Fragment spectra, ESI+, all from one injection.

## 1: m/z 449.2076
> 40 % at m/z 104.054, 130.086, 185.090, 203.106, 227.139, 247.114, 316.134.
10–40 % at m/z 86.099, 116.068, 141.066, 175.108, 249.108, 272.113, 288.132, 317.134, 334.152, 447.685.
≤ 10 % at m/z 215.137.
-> [M+H]+ of C18H32N4O7S; probably CSCCC(NC(=O)C(NC(=O)C(N)C(C)O)C(C)O)C(=O)N1CCCC1C(=O)O or a near isomer. Class: Carboxylic acids and derivatives. RT = 1.7 min.
Assigned peaks: 104.054 C4H10NS+; 130.086 C6H12NO2+; 141.066 C6H9N2O2+; 175.108 C7H15N2O3+; 203.106 C13H15O2+; 227.139 C11H19N2O3+; 247.114 C15H19OS+; 249.108 C9H17N2O6+; 272.113 C12H18NO6+; 316.134 C13H22N3O4S+; 334.152 C17H22N2O5+•
Candidates for C18H32N4O7S [M+H]+, with the chance of each: 73% CSCCC(NC(=O)C(NC(=O)C(N)C(C)O)C(C)O)C(=O)N1CCCC1C(=O)O; 27% something else

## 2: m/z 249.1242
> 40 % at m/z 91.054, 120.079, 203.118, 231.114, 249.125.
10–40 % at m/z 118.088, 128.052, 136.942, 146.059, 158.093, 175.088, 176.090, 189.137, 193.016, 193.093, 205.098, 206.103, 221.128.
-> Likely formula C13H16N2O3 ([M+H]+, ion C13H17N2O3+). RT = 1.4 min.
Assigned peaks: 91.054 C7H7+; 175.088 C10H11N2O+; 203.118 C12H15N2O+; 205.098 C11H13N2O2+; 221.128 C12H17N2O2+; 231.114 C13H15N2O2+; 249.125 C13H17N2O3+ precursor

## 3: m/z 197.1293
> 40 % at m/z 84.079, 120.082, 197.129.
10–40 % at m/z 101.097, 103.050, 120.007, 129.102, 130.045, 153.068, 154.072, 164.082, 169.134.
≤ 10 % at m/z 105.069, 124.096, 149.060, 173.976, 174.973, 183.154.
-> Best ion formula, uncertain: C10H17N2O2+. RT = 1.1 min.
Assigned peaks: 101.097 C6H13O+; 103.050 C3H7N2O2+; 105.069 C8H9+; 129.102 C6H13N2O+; 169.134 C9H17N2O+; 197.129 C10H17N2O2+ precursor

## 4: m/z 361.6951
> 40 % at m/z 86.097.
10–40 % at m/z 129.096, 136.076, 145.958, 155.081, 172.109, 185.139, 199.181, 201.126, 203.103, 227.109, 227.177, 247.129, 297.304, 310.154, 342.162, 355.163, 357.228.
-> By mass alone: 86.097 C5H12N+. Possible markers: 86.097 (leucine or isoleucine immonium). RT = 1.2 min

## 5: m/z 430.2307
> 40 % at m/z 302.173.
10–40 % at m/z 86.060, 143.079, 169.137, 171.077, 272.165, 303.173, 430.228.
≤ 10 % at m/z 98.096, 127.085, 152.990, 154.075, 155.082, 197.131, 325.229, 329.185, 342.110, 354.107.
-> Likely formula C18H31N5O7 ([M+H]+, ion C18H32N5O7+). Class: Carboxylic acids and derivatives. This scan alone may not settle the call. RT = 1.5 min.
Assigned peaks: 86.060 C4H8NO+; 98.096 C6H12N+; 155.082 C7H11N2O2+; 171.077 C7H11N2O3+; 303.173 C17H23N2O3+; 430.228 C18H32N5O7+ precursor

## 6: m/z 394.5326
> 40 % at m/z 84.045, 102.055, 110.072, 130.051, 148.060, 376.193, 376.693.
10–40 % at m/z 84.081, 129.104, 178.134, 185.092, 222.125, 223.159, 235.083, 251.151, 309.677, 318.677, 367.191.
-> By mass alone: 130.051 C5H8NO3+, 102.055 C4H8NO2+, 84.081 C5H10N+, 84.045 C4H6NO+. Possible markers: 84.081 (lysine or pipecolate immonium), 84.045 (glutamate or glutamine fragment). RT = 1.3 min

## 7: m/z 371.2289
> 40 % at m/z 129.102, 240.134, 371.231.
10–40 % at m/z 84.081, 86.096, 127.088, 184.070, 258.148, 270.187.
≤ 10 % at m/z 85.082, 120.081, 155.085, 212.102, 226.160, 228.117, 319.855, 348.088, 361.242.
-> Best ion formula, uncertain: C17H31N4O5+. RT = 1.7 min.
Assigned peaks: 84.081 C5H10N+; 86.096 C5H12N+; 127.088 C6H11N2O+; 129.102 C6H13N2O+; 155.085 C12H11+; 212.102 C9H14N3O3+; 226.160 C16H20N+; 240.134 C11H18N3O3+; 371.231 C17H31N4O5+ precursor

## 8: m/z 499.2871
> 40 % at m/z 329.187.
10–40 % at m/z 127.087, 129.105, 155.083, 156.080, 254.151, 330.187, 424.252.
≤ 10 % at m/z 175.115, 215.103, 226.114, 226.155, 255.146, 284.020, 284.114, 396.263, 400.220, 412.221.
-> Best ion formula, uncertain: C22H39N6O7+. RT = 1.3 min.
Assigned peaks: 127.087 C6H11N2O+; 226.114 C5H16N5O5+; 226.155 C11H20N3O2+; 254.151 C12H20N3O3+; 284.114 C13H18NO6+; 329.187 C19H25N2O3+; 396.263 C19H34N5O4+; 400.220 C17H30N5O6+; 412.221 C18H30N5O6+
Candidates for C22H38N6O7 [M+H]+, with the chance of each: 21% Hexapeptide-12, CC(N)C(=O)N1CCCC1C(=O)NCC(=O)NC(C(=O)NCC(=O)NC(C(=O)O)C(C)C)C(C)C; 10% CC(NC(=O)C(N)C(C)C)C(=O)N1CCCC1C(=O)NCC(=O)NC(C(=O)NCC(=O)O)C(C)C; 8% CCC(C)C(NC(=O)CN)C(=O)N1CCCC1C(=O)NCC(=O)NC(C(=O)NCC(=O)O)C(C)C; 61% something else

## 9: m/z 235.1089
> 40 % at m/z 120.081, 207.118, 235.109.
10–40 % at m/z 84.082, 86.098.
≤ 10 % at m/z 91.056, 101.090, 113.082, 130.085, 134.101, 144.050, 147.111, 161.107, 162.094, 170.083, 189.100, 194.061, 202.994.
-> [M+H]+ of C12H14N2O3; a weak lead is CYCLO(-PHE-SER), O=C1NC(Cc2ccccc2)C(=O)NC1CO or something close to it. Class: Carboxylic acids and derivatives. This scan alone may not settle the call. RT = 1.3 min.
Assigned peaks: 91.056 C7H7+; 161.107 C10H13N2+; 170.083 C8H12NO3+; 235.109 C12H15N2O3+ precursor
Candidates, with the chance of each: 55% CYCLO(-PHE-SER), O=C1NC(Cc2ccccc2)C(=O)NC1CO as [M+H]+; 5% Ser-phe, NC(CO)C(=O)NC(Cc1ccccc1)C(=O)O as [M+H-H2O]+; 40% something else

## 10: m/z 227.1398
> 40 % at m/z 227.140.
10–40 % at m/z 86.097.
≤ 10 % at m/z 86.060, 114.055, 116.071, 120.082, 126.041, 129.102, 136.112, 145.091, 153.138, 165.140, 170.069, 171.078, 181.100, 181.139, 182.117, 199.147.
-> [M+H]+ of C11H18N2O3; a weak lead is cyclo(L-Leu-L-4-Hyp), CC(C)CC1NC(=O)C2CC(O)CN2C1=O or something close to it. Class: Carboxylic acids and derivatives. RT = 1.7 min.
Assigned peaks: 86.060 C4H8NO+; 86.097 C5H12N+; 114.055 C5H8NO2+; 116.071 C5H10NO2+; 129.102 C6H13N2O+; 136.112 C9H14N+; 153.138 C9H17N2+; 170.069 C7H10N2O3+•; 171.078 C7H11N2O3+; 182.117 C10H16NO2+; 227.140 C11H19N2O3+ precursor
Candidates for C11H18N2O3 [M+H]+, with the chance of each: 8% CCC(C)C1NC(=O)C2CC(O)CN2C1=O; 6% cyclo(L-Leu-L-4-Hyp), CC(C)CC1NC(=O)C2CC(O)CN2C1=O; 86% something else

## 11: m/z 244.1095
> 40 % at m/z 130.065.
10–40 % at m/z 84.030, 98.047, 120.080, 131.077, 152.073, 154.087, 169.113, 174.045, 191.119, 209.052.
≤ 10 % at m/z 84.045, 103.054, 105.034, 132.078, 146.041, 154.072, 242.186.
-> Likely formula C13H13N3O2 ([M+H]+, ion C13H14N3O2+). This scan alone may not settle the call. RT = 1.7 min.
Assigned peaks: 84.045 C4H6NO+; 103.054 C8H7+; 105.034 C7H5O+; 130.065 C9H8N+

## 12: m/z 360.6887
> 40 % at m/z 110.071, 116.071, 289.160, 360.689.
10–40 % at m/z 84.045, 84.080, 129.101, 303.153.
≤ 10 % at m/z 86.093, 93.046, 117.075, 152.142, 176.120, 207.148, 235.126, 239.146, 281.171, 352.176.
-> By mass alone: 116.071 C5H10NO2+, 84.080 C5H10N+, 84.045 C4H6NO+. Possible markers: 84.080 (lysine or pipecolate immonium), 84.045 (glutamate or glutamine fragment). RT = 1.6 min

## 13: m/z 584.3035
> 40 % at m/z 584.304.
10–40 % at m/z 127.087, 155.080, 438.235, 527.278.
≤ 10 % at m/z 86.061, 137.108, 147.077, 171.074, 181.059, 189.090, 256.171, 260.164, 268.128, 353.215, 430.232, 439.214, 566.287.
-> Likely formula C25H41N7O9 ([M+H]+, ion C25H42N7O9+). This scan alone may not settle the call. RT = 1.5 min.
Assigned peaks: 86.061 C4H8NO+; 127.087 C6H11N2O+; 137.108 C8H13N2+; 147.077 C5H11N2O3+; 155.080 C5H9N5O+•; 256.171 C17H22NO+; 438.235 C20H32N5O6+; 439.214 C15H31N6O9+; 584.304 C25H42N7O9+ precursor

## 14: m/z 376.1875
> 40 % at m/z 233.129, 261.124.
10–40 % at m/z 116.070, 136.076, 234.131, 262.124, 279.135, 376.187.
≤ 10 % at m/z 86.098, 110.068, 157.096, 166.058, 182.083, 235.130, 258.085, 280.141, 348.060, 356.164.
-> [M+H]+ of C19H25N3O5; probably Pro-Tyr-Pro, O=C(NC(Cc1ccc(O)cc1)C(=O)N1CCCC1C(=O)O)C1CCCN1 or a near isomer. RT = 1.2 min.
Assigned peaks: 116.070 C5H10NO2+; 136.076 C8H10NO+; 233.129 C13H17N2O2+; 261.124 C14H17N2O3+; 279.135 C14H19N2O4+; 376.187 C19H26N3O5+ precursor
Candidates for C19H25N3O5 [M+H]+, with the chance of each: 72% Pro-Tyr-Pro, O=C(NC(Cc1ccc(O)cc1)C(=O)N1CCCC1C(=O)O)C1CCCN1; 28% something else

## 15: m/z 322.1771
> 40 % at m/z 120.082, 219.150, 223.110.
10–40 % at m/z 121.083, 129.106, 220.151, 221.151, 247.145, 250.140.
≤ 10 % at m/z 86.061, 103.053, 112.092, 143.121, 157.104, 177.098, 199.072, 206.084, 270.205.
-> [M+H]+ of C16H23N3O4; probably Val-Phe-Gly, CC(C)C(N)C(=O)NC(Cc1ccccc1)C(=O)NCC(=O)O or a near isomer. Class: Polypeptides. RT = 1.3 min.
Assigned peaks: 86.061 C4H8NO+; 103.053 C8H7+; 199.072 C8H11N2O4+; 219.150 C13H19N2O+; 223.110 C11H15N2O3+; 247.145 C14H19N2O2+
Candidates for C16H23N3O4 [M+H]+, with the chance of each: 75% Val-Phe-Gly, CC(C)C(N)C(=O)NC(Cc1ccccc1)C(=O)NCC(=O)O; 25% something else

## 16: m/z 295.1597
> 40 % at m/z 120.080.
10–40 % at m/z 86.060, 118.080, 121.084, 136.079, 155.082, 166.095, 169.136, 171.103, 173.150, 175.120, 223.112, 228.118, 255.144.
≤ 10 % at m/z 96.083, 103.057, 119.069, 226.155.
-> By mass alone: 119.069 C5H11O3+, 86.060 C4H8NO+. RT = 1.2 min

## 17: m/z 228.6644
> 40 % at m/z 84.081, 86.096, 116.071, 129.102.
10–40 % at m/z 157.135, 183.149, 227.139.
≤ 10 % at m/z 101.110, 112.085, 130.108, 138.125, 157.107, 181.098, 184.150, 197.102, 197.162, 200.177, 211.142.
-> Unassigned. RT = 1.6 min

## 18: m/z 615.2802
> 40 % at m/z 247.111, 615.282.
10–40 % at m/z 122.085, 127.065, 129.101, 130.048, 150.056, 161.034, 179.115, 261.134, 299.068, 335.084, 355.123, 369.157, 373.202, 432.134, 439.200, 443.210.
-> Likely formula C26H42N6O9S ([M+H]+, ion C26H43N6O9S+). This scan alone may not settle the call. RT = 1.6 min.
Assigned peaks: 122.085 C7H10N2+•; 150.056 C8H8NO2+; 161.034 C8H5N2O2+; 179.115 C5H15N4O3+; 432.134 C18H26NO9S+; 615.282 C26H43N6O9S+ precursor

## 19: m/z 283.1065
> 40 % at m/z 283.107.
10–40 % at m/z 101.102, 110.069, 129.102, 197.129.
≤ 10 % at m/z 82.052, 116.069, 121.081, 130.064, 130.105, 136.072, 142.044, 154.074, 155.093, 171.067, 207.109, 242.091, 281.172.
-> Likely formula C14H16N2O3 ([M+Na]+, ion C14H16N2NaO3+). Another ion of the same compound would help confirm this. RT = 1.6 min.
Assigned peaks: 129.102 C6H13N2O+; 130.064 C9H8N+; 136.072 C6H11NNaO+; 171.067 C11H9NO+•; 242.091 C13H15NaO3+•; 283.107 C14H16N2NaO3+ precursor

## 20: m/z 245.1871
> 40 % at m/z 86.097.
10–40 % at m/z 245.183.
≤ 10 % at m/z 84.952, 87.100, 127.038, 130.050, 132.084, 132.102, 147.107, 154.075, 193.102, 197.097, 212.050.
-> Likely formula C12H24N2O3 ([M+H]+, ion C12H25N2O3+). Class: Carboxylic acids and derivatives. This scan alone may not settle the call. RT = 1.5 min.
Assigned peaks: 86.097 C5H12N+
Candidates for C12H24N2O3 [M+H]+, with the chance of each: 20% Leucylleucine, CC(C)CC(N)C(=O)NC(CC(C)C)C(=O)O; 9% H-Leu-Ile-OH, CCC(C)C(NC(=O)C(N)CC(C)C)C(=O)O; 71% something else

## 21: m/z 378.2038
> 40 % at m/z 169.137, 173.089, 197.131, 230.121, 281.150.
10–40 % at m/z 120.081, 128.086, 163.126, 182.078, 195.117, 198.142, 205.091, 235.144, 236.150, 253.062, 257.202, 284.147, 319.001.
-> Best ion formula, uncertain: C19H28N3O5+. This scan alone may not settle the call. RT = 1.5 min

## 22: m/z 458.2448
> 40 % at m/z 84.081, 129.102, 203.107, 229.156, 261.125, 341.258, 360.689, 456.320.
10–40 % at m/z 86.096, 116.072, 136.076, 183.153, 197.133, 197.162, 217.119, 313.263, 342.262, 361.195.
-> By mass alone: 86.096 C5H12N+, 84.081 C5H10N+. Possible markers: 86.096 (leucine or isoleucine immonium), 84.081 (lysine or pipecolate immonium). RT = 1.6 min

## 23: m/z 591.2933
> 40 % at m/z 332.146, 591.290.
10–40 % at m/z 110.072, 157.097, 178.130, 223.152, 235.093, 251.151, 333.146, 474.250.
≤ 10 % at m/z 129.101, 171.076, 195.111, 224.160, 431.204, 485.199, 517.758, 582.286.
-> Unknown. RT = 1.4 min

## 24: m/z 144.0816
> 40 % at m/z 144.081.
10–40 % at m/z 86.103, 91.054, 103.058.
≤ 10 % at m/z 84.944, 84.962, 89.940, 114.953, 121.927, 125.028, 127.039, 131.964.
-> Best ion formula, uncertain: C10H10N+. This scan alone may not settle the call. RT = 1.4 min

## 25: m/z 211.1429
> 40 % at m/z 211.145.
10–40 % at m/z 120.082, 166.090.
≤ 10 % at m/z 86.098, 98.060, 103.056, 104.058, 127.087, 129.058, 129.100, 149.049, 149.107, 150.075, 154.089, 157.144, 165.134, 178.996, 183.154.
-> [M+H]+ of C11H18N2O2; a weak lead is Cyclo(proline-leucine), CC(C)CC1NC(=O)C2CCCN2C1=O or something close to it. Class: Carboxylic acids and derivatives. This scan alone may not settle the call. RT = 1.3 min.
Assigned peaks: 86.098 C5H12N+; 98.060 C5H8NO+; 103.056 C8H7+; 127.087 C6H11N2O+; 129.058 C9H7N+•; 149.107 C9H13N2+; 211.145 C11H19N2O2+ precursor
Candidates for C11H18N2O2 [M+H]+, with the chance of each: 35% Cyclo(proline-leucine), CC(C)CC1NC(=O)C2CCCN2C1=O; 3% CCCCC1NC(=O)C2CCCN2C1=O; 62% something else

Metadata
Organism listed for the study: Homo sapiens
Instrument: maXis
Extract: SPE, 100% methanol elution
Material: culture supernatant
Setting: aerobic
Method: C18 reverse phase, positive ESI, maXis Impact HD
Medium: brain heart infusion broth
Strain: Lactobacillus crispatus MV-1A-US
Study: HMP cultures full set
